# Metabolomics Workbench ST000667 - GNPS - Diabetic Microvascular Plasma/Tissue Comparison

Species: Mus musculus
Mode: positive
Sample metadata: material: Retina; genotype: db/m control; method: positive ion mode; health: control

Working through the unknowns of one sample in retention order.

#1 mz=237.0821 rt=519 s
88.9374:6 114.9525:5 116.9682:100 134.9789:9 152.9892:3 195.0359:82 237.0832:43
Probably not a sample metabolite as such: calcium adduct ion, CaC8H21O3S+.

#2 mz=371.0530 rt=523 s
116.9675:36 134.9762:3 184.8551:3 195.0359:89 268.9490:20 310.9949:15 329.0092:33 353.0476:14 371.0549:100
Reads as metal adduct ion.

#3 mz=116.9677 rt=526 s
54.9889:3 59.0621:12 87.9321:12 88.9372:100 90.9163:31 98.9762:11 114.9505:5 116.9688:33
Reads as inorganic or metal-containing ion.

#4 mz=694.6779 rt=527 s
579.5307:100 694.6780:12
Reads as inorganic or metal-containing ion.

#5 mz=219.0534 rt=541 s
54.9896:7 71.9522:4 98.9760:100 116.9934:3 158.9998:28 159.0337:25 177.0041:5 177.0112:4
Reads as metal adduct ion.

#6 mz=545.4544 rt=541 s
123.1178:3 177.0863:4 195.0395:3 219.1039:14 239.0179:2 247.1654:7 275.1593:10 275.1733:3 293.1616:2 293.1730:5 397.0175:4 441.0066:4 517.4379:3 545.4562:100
Tentative composition C35H61O4+. A better scan would help confirm this.

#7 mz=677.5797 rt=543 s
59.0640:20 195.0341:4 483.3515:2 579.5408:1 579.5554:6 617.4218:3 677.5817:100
Tentative composition C41H77N2O5+. This ion alone may not settle the call.

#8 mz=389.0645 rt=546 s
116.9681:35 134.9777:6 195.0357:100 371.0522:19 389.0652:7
Possibly a dimer of the ion at 195.0357.

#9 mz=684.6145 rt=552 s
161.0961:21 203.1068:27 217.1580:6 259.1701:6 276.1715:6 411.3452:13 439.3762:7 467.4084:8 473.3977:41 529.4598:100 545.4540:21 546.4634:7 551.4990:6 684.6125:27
Ion formula C41H82NO6+; adduct and structure open. Some main peaks are unassigned, so the spectrum may be mixed.

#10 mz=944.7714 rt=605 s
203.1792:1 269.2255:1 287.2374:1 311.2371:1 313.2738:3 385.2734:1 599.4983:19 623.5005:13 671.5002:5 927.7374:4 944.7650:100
Ion formula C61H102NO6+; adduct and structure open.

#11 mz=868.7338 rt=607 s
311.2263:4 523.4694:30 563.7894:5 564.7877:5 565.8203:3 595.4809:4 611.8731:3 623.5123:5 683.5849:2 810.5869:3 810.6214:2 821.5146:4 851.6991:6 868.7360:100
Tentative composition C55H98NO6+.
Assigned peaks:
  311.2263 = C21H29NO+•
  523.4694 = C33H63O4+
  595.4809 = C35H65NO6+•
  623.5123 = C37H69NO6+•
  868.7360 = precursor

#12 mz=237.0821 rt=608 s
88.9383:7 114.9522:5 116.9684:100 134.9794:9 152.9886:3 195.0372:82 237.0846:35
Probably not a sample metabolite as such: calcium adduct ion, CaC8H21O3S+.

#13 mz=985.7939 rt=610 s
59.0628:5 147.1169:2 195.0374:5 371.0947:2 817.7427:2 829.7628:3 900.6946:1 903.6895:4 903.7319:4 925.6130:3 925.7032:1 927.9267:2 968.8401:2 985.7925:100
Tentative composition C63H105N2O6+. This ion alone may not settle the call.

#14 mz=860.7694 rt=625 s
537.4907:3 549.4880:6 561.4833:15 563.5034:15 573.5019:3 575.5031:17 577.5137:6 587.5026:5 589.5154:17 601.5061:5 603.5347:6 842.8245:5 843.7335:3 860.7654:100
Ion formula C54H102NO6+; adduct and structure open. Likely class: Glycerolipids.
Assigned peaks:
  537.4907 = C34H65O4+
  549.4880 = C35H65O4+
  563.5034 = C36H67O4+
  575.5031 = C37H67O4+
  587.5026 = C38H67O4+
  601.5061 = C38H67NO4+•
  603.5347 = C39H71O4+
  860.7654 = precursor

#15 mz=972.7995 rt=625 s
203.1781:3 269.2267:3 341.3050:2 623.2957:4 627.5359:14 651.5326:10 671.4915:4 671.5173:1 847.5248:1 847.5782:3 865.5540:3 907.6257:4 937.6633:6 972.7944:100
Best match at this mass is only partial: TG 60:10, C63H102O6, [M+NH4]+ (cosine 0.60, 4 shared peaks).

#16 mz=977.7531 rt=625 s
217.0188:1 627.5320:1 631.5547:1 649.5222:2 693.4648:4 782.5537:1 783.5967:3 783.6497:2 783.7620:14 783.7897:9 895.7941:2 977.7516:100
Tentative composition C63H102NaO6+.

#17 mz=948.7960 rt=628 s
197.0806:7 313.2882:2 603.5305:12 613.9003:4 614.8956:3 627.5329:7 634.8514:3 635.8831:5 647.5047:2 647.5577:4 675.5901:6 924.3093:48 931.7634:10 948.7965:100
Tentative composition C61H106NO6+. A better scan would help confirm this.

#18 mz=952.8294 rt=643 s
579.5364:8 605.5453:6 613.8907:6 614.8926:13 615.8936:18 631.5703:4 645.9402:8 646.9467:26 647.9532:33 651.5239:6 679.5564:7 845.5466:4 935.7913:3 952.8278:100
Tentative composition C61H110NO6+.

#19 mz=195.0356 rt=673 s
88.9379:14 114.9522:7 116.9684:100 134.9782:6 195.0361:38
Reads as inorganic or metal-containing ion.

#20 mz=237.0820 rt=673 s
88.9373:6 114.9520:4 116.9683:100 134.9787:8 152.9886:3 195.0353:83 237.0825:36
Probably not a sample metabolite as such: calcium adduct ion, CaC8H21O3S+.

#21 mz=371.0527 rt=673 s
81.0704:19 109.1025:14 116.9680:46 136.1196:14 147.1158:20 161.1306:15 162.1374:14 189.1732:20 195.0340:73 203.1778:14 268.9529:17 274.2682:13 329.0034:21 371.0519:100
Reads as metal adduct ion. A better scan would help confirm this.

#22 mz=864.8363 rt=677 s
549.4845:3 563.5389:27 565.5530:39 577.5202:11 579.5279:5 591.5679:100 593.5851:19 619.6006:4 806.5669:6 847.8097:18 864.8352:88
Tentative composition C55H110NO5+. The call may need more than this one scan.

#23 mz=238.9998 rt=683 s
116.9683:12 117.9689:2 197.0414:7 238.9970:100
Reads as inorganic or metal-containing ion.

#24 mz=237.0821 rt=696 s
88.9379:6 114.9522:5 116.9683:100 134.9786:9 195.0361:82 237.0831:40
Probably not a sample metabolite as such: calcium adduct ion, CaC8H21O3S+.

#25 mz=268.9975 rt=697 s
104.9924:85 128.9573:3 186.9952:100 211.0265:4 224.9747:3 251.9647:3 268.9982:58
Probably not a sample metabolite as such: salt cluster ion, C6H9O6Na4+.

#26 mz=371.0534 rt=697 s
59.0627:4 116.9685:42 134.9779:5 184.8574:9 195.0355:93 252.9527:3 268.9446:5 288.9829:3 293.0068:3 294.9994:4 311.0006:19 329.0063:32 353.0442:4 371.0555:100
Reads as metal adduct ion.

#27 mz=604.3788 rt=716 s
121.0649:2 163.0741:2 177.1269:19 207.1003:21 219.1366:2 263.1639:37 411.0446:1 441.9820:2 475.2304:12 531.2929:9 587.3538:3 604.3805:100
Candidate ion formulas, none certain: C29H54N3O10+ (score 0.42, explains 87%); C32H55NNaO8+ (score 0.15, explains 86%).

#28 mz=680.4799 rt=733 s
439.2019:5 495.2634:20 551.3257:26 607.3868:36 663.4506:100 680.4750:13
[M+NH4]+ of C42H63O4P; probably Tris(2,4-di-tert-butylphenyl)phosphate, CC(C)(C)c1ccc(OP(=O)(Oc2ccc(C(C)(C)C)cc2C(C)(C)C)Oc2ccc(C(C)(C)C)cc2C(C)(C)C)c(C(C)(C)C)c1 or a near isomer. Likely class: Organic phosphoric acids and derivatives.
Assigned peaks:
  439.2019 = C26H32O4P+
  495.2634 = C30H40O4P+
  551.3257 = C34H48O4P+
  663.4506 = C42H64O4P+ (NH3 lost)
  680.4750 = precursor
Candidates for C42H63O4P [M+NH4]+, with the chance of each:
  Tris(2,4-di-tert-butylphenyl)phosphate, CC(C)(C)c1ccc(OP(=O)(Oc2ccc(C(C)(C)C)cc2C(C)(C)C)Oc2ccc(C(C)(C)C)cc2C(C)(C)C)c(C(C)(C)C)c1, p=36%
  tris(3,5-ditert-butylphenyl) phosphate, CC(C)(C)c1cc(OP(=O)(Oc2cc(C(C)(C)C)cc(C(C)(C)C)c2)Oc2cc(C(C)(C)C)cc(C(C)(C)C)c2)cc(C(C)(C)C)c1, p=4%
  none of these, p=60%

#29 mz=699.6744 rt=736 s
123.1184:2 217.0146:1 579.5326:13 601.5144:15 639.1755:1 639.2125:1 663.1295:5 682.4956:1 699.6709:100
Reads as inorganic or metal-containing ion.
